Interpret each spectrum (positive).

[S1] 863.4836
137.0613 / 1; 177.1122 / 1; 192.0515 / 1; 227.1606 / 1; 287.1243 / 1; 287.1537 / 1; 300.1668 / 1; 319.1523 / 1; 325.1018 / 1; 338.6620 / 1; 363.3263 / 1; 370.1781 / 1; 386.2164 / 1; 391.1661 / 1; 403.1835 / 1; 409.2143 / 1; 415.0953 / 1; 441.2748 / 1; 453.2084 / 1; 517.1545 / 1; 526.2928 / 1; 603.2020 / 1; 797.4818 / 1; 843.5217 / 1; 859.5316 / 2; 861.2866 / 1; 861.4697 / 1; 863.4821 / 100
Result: Best ion formula, uncertain: C37H76NaO20+. Another ion of the same compound would help confirm this. Retention 3.0 min.

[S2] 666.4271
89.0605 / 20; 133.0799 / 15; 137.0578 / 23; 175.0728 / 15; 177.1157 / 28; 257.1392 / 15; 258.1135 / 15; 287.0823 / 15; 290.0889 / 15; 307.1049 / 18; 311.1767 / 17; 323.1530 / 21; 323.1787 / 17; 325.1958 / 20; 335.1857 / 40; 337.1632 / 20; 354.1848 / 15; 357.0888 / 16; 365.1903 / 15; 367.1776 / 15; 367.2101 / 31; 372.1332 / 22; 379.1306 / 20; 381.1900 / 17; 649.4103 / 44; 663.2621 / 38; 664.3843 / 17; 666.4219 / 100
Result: Best ion formula, uncertain: C29H64NO15+. This scan alone may not settle the call. Retention 3.0 min.

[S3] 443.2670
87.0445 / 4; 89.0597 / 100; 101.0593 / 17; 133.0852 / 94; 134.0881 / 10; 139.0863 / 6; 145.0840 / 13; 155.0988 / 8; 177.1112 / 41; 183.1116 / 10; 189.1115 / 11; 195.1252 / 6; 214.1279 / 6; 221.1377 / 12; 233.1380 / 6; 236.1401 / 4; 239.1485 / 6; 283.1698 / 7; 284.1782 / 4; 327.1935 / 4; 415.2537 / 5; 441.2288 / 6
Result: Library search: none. No formula scored well. Small ions: 139.0863 C7H11N2O+, 101.0593 C5H9O2+, 89.0597 C4H9O2+. Commonly read as 89.0597 (polyethylene glycol unit), though other structures fit. Retention 3.0 min.

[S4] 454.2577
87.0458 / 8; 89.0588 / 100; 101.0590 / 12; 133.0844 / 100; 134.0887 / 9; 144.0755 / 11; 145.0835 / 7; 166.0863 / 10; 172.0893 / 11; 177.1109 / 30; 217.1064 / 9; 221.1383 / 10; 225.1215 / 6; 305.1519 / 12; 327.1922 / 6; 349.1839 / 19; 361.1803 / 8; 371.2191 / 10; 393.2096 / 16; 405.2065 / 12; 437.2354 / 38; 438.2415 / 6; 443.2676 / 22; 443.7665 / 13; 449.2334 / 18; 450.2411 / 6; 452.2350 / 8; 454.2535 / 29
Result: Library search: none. No formula scored well. Small ions: 166.0863 C9H12NO2+, 89.0588 C4H9O2+. Commonly read as 89.0588 (polyethylene glycol unit), though other structures fit. Retention 3.0 min.

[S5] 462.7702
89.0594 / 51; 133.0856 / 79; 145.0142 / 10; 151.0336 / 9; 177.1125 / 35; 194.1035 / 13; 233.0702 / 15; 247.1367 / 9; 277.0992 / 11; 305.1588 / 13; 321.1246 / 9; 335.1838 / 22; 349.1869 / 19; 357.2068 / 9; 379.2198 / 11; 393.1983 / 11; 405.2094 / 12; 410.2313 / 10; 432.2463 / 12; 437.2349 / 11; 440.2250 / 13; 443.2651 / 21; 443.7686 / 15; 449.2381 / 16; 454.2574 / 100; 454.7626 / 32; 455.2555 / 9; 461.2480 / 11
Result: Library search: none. No formula scored well. Small ions: 133.0856 C6H13O3+, 89.0594 C4H9O2+. Commonly read as 133.0856 (polyethylene glycol unit), 89.0594 (polyethylene glycol unit), though other structures fit. Retention 3.0 min.

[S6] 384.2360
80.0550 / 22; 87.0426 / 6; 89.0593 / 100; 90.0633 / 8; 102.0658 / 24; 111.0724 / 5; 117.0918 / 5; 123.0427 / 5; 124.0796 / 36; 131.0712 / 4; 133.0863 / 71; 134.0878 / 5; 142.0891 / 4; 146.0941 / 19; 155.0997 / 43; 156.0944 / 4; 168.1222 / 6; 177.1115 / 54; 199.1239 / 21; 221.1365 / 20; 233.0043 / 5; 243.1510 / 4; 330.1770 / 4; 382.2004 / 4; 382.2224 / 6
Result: Best ion formula, uncertain: C20H34NO6+. This scan alone may not settle the call. Confidence 0.84. Retention 3.0 min.
Annotated peaks: 89.0593 C4H9O2+ | 123.0427 C7H7O2+ | 133.0863 C6H13O3+ | 177.1115 C8H17O4+

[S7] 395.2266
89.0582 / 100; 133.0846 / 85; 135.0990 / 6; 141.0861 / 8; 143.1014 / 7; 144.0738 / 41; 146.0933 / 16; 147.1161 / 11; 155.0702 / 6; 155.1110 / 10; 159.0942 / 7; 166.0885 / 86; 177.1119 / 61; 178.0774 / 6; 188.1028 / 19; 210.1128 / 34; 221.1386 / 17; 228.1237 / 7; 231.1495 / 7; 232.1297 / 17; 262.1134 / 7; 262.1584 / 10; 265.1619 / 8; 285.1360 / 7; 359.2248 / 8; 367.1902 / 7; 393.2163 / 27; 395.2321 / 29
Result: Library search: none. No formula scored well. Small ions: 155.0702 C8H11O3+, 147.1161 C11H15+. Retention 3.0 min.

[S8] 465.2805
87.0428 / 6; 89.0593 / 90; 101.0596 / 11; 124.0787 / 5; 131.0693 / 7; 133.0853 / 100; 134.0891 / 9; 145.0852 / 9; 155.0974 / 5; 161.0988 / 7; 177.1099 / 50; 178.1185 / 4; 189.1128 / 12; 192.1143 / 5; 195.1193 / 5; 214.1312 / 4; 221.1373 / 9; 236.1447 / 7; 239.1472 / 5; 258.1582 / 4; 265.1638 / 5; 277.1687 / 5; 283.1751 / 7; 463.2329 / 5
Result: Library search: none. No formula scored well. Small ions: 133.0853 C6H13O3+, 101.0596 C5H9O2+, 89.0593 C4H9O2+. Commonly read as 133.0853 (polyethylene glycol unit), 89.0593 (polyethylene glycol unit), though other structures fit. Retention 3.1 min.

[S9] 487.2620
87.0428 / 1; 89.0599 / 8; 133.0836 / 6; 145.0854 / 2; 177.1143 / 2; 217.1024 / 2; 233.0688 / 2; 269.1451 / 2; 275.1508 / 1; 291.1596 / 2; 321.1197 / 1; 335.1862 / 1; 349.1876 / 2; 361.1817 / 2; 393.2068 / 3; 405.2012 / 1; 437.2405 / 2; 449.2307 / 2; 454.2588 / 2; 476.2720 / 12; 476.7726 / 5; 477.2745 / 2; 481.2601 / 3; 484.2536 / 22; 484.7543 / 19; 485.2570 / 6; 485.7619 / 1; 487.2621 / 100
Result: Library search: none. No formula scored well. Small ions: 145.0854 C7H13O3+, 89.0599 C4H9O2+. Commonly read as 89.0599 (polyethylene glycol unit), though other structures fit. Retention 3.1 min.

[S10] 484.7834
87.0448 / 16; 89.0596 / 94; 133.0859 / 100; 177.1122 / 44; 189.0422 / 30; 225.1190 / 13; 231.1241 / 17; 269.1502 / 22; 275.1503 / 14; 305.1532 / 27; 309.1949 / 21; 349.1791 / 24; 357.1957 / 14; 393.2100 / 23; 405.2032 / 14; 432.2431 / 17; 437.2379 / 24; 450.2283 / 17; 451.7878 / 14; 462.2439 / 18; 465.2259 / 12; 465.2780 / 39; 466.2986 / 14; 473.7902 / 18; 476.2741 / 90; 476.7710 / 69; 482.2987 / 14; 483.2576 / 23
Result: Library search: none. No formula scored well. Small ions: 133.0859 C6H13O3+, 89.0596 C4H9O2+. Commonly read as 133.0859 (polyethylene glycol unit), 89.0596 (polyethylene glycol unit), though other structures fit. Retention 3.1 min.

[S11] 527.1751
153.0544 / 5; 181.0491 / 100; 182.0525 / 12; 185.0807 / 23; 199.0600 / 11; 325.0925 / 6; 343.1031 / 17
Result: Tentatively COc1cc(C(=O)OCC2OC(Oc3cc(OC)c(OC)c(OC)c3)C(O)C(O)C2O)cc(OC)c1O or a related isomer (C24H30O13, [M+H]+). Confidence 0.53. Retention 3.1 min.
Annotated peaks: 153.0544 C8H9O3+ | 181.0491 C9H9O4+ | 185.0807 C9H13O4+ | 199.0600 C9H11O5+
Structure candidates for C24H30O13 [M+H]+, most likely first: 12% COc1cc(C(=O)OCC2OC(Oc3cc(OC)c(OC)c(OC)c3)C(O)C(O)C2O)cc(OC)c1O | 4% COc1cc(OC)c(OC2OC(COC(=O)c3cc(OC)c(O)c(OC)c3)C(O)C(O)C2O)c(OC)c1 (in silico) | 84% not listed

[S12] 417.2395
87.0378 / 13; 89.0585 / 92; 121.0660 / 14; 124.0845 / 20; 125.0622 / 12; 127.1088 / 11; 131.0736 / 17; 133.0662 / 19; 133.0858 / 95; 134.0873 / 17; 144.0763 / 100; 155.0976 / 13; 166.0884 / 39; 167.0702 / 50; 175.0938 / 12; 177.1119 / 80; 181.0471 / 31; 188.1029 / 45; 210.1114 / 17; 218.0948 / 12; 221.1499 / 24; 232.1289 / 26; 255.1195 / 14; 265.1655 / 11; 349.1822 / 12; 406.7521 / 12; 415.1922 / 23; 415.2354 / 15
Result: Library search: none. No formula scored well. Small ions: 167.0702 C9H11O3+, 144.0763 C5H10N3O2+, 133.0858 C6H13O3+. Commonly read as 133.0858 (polyethylene glycol unit), though other structures fit. Retention 3.1 min.

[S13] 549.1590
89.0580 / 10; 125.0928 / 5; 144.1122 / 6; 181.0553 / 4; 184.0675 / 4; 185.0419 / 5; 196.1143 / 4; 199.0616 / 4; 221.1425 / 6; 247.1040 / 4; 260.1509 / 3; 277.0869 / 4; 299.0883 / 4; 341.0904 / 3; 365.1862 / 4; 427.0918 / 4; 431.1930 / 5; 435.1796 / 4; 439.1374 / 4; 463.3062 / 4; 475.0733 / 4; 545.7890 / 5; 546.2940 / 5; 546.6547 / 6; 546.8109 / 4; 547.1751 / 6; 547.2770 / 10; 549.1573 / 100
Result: Ion formula C24H30NaO13+; adduct and structure open. Another ion of the same compound would help confirm this. Retention 3.1 min.

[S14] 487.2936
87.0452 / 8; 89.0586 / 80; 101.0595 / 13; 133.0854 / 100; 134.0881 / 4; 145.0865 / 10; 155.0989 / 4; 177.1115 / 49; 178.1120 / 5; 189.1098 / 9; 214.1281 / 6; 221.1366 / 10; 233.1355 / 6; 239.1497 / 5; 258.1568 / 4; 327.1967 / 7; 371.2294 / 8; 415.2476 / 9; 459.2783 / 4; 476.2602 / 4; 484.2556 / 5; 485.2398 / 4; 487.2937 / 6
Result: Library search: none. No formula scored well. Small ions: 133.0854 C6H13O3+, 101.0595 C5H9O2+. Commonly read as 133.0854 (polyethylene glycol unit), though other structures fit. Retention 3.1 min.

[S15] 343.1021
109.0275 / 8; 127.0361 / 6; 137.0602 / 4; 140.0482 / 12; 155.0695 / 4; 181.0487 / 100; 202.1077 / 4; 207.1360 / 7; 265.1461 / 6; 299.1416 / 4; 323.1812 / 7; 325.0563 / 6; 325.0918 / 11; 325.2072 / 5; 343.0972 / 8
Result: Ion C15H19O9+, likely [M+H]+ of C15H18O9; structure open. Confidence 0.81. Retention 3.1 min.
Annotated peaks: 109.0275 C6H5O2+ | 137.0602 C8H9O2+ | 155.0695 C8H11O3+ | 181.0487 C9H9O4+ | 325.0918 C15H17O8+ | 343.0972 precursor

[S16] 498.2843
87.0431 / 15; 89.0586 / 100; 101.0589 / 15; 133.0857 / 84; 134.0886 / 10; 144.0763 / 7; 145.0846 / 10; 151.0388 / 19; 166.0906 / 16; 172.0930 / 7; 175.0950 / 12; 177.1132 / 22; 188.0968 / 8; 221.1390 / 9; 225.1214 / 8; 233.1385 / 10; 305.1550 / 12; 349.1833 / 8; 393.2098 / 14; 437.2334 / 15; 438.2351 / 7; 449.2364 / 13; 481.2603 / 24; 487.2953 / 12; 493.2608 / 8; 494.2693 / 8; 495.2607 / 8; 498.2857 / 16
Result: Best ion formula, uncertain: C29H40NO6+. This scan alone may not settle the call. Confidence 0.81. Retention 3.1 min.
Annotated peaks: 87.0431 C4H7O2+ | 101.0589 C5H9O2+ | 145.0846 C7H13O3+ | 151.0388 C8H7O3+ | 175.0950 C8H15O4+ | 233.1385 C11H21O5+ | 498.2857 precursor

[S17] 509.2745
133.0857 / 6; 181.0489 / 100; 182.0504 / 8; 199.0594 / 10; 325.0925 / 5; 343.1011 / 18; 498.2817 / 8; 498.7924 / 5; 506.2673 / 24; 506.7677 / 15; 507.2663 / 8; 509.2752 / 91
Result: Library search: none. Candidate ion formulas, none certain: C27H41O9+, score 0.40. Small ions: 133.0857 C6H13O3+. Retention 3.1 min.

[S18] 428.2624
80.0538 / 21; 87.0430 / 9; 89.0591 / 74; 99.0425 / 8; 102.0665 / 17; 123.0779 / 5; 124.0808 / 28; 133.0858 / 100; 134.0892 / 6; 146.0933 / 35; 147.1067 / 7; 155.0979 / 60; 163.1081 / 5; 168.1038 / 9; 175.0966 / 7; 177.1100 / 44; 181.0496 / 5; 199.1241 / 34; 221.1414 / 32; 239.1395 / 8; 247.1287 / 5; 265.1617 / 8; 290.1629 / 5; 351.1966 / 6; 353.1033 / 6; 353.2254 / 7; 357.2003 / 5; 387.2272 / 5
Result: Best ion formula, uncertain: C22H38NO7+. This scan alone may not settle the call. Confidence 0.80. Retention 3.1 min.
Annotated peaks: 87.0430 C4H7O2+ | 89.0591 C4H9O2+ | 133.0858 C6H13O3+ | 175.0966 C8H15O4+ | 181.0496 C9H9O4+

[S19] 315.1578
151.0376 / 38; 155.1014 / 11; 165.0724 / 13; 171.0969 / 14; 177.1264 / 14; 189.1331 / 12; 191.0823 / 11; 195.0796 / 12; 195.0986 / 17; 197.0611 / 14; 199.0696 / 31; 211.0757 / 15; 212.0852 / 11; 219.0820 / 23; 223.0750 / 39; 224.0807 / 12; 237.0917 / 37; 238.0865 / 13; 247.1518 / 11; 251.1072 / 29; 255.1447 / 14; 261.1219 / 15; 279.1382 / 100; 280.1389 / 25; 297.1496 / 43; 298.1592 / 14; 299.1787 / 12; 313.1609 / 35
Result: Ion formula C19H23O4+; adduct and structure open. This scan alone may not settle the call. Retention 3.2 min.
